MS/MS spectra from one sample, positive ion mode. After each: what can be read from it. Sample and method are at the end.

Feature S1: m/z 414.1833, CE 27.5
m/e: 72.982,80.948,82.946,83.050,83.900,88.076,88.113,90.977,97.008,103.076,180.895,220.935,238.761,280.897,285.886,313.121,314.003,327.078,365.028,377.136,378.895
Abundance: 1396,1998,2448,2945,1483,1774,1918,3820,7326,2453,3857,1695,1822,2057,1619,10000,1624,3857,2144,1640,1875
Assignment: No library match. Formula: undetermined. Low-mass fragments fit 103.076 C5H11O2+, 88.113 C5H14N+, 83.050 C5H7O+. The spectrum may be mixed. Retention time: 82 s.

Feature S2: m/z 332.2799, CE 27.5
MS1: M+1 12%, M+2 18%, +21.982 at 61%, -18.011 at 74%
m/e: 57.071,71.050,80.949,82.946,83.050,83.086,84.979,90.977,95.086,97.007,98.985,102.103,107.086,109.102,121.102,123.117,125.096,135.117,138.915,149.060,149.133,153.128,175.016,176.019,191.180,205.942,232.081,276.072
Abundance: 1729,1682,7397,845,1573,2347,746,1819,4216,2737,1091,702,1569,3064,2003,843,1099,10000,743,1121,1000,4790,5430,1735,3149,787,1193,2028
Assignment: C18H38NO4+; most likely C18H34O4 as [M+NH4]+. No structure assigned. Retention time: 83 s.
Peak assignments: m/z 57.071 C4H9+; m/z 71.050 C4H7O+; m/z 83.050 C5H7O+; m/z 83.086 C6H11+; m/z 95.086 C7H11+; m/z 107.086 C8H11+; m/z 109.102 C8H13+; m/z 121.102 C9H13+; m/z 123.117 C9H15+; m/z 125.096 C8H13O+; m/z 135.117 C10H15+ loss of C8H23NO4; m/z 149.133 C11H17+ loss of C7H21NO4; m/z 153.128 C10H17O+ loss of C8H21NO3

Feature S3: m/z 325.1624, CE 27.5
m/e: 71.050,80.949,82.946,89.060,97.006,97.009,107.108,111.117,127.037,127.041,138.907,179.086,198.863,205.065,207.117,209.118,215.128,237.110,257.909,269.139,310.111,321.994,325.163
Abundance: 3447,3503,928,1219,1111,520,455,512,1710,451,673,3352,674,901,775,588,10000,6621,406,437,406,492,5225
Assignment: Likely Tributyrin (C4:0), CCCC(=O)OCC(COC(=O)CCC)OC(=O)CCC (C15H26O6, [M+Na]+). The spectrum may be mixed. Retention time: 86 s.
Candidates for C15H26O6 [M+Na]+, with the chance of each: Tributyrin (C4:0), CCCC(=O)OCC(COC(=O)CCC)OC(=O)CCC: 0.83; 1,1-di(butanoyloxy)propyl butanoate, CCCC(=O)OC(CC)(OC(=O)CCC)OC(=O)CCC: 0.04; 2,3-bis(2-methylpropanoyloxy)propyl 2-methylpropanoate, CC(C)C(=O)OCC(COC(=O)C(C)C)OC(=O)C(C)C: 0.03; none of these: 0.10
Peak assignments: m/z 71.050 C4H7O+ (piece *C(=O)CCC); m/z 89.060 C4H9O2+ (piece *OC(=O)CCC); m/z 111.117 C8H15+; m/z 127.037 C4H8NaO3+ loss of C11H18O3; m/z 209.118 C12H17O3+ loss of C3H9NaO3; m/z 215.128 C11H19O4+ loss of C4H7NaO2; m/z 237.110 C11H18NaO4+ loss of C4H8O2; m/z 269.139 C14H21O5+ loss of CH5NaO; m/z 325.163 C15H26NaO6+ (precursor)

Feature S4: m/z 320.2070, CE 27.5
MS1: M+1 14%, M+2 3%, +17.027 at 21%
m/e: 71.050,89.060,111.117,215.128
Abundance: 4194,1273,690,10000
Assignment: Likely Tributyrin (C4:0), CCCC(=O)OCC(COC(=O)CCC)OC(=O)CCC (C15H26O6, [M+NH4]+). Retention time: 85 s.
Candidates for C15H26O6 [M+NH4]+, with the chance of each: Tributyrin (C4:0), CCCC(=O)OCC(COC(=O)CCC)OC(=O)CCC: 0.80; 2,3-bis(2-methylpropanoyloxy)propyl 2-methylpropanoate, CC(C)C(=O)OCC(COC(=O)C(C)C)OC(=O)C(C)C: 0.04; none of these: 0.16
Peak assignments: m/z 71.050 C4H7O+ (piece *C(=O)CCC); m/z 89.060 C4H9O2+ (piece *OC(=O)CCC); m/z 111.117 C8H15+; m/z 215.128 C11H19O4+ loss of C4H11NO2

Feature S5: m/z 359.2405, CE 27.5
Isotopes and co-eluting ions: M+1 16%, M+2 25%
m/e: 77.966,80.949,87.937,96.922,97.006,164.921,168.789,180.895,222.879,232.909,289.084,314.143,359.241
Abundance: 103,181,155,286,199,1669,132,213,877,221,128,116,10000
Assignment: Ion formula C17H36NaO6+; adduct and structure open. This ion alone may not settle the call. Retention time: 82 s.

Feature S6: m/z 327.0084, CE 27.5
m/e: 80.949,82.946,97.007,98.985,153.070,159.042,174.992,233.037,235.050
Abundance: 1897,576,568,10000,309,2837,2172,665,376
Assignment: Best ion formula, uncertain: C9H19Cl3O4P+. The spectrum may be mixed. Retention time: 86 s.

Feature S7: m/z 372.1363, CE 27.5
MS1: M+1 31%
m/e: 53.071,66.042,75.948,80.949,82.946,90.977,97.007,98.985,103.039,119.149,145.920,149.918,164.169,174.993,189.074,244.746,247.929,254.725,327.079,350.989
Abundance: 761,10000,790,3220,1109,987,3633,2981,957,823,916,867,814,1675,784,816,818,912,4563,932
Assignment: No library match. Formula: undetermined. Mass differences fit C2H7N to 327.079. Low-mass fragments fit 103.039 C4H7O3+. Retention time: 82 s.

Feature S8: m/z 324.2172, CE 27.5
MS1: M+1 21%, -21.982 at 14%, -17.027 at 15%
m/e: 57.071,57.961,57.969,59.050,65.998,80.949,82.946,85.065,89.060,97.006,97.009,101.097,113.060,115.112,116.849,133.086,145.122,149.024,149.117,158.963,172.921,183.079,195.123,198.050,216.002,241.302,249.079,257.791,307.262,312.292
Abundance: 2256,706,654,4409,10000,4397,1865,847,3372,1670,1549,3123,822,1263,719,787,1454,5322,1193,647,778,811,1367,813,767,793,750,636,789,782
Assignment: Best ion formula, uncertain: C18H30NO4+. Likely class: Benzene and substituted derivatives. Retention time: 82 s.
Peak assignments: m/z 57.071 C4H9+; m/z 59.050 C3H7O+; m/z 85.065 C5H9O+; m/z 101.097 C6H13O+; m/z 113.060 C6H9O2+; m/z 115.112 C7H15O+; m/z 145.122 C8H17O2+ loss of C10H13NO2; m/z 149.024 C8H5O3+ loss of C10H25NO; m/z 149.117 C7H17O3+ loss of C11H13NO

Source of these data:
Sample origin: Homo sapiens
Instrument: Thermo Q Exactive Orbitrap
This injection: treatment: adipogenic differentiation cocktail; material: Adipocyte spheroids; time: day 0; strain: TERT-hWA; method: ACN phase; reversed phase C18; positive mode; extract: ACN phase
Dataset: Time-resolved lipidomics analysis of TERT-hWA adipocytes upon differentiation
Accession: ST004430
